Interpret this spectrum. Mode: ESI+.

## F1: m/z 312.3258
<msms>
  <Peak mz="312.3270" intensity="100" ann="C20H42NO+ precursor"/>
  <Peak mz="91.9320" intensity="20"/>
  <Peak mz="60.0452" intensity="12" ann="C2H6NO+"/>
  <Peak mz="57.0705" intensity="5" ann="C4H9+"/>
  <Peak mz="103.0758" intensity="4"/>
  <Peak mz="172.1694" intensity="4" ann="C10H22NO+ (C10H20 lost)"/>
  <Peak mz="85.1015" intensity="3" ann="C6H13+"/>
  <Peak mz="59.0500" intensity="2" ann="C3H7O+"/>
  <Peak mz="199.0679" intensity="2"/>
</msms>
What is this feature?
Best ion formula, uncertain: C20H42NO+. May be an in-source fragment. Estimated probability 0.79. Retention time: 460 s.

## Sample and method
Organism: Homo sapiens
Instrument: Q-Exactive
Preparation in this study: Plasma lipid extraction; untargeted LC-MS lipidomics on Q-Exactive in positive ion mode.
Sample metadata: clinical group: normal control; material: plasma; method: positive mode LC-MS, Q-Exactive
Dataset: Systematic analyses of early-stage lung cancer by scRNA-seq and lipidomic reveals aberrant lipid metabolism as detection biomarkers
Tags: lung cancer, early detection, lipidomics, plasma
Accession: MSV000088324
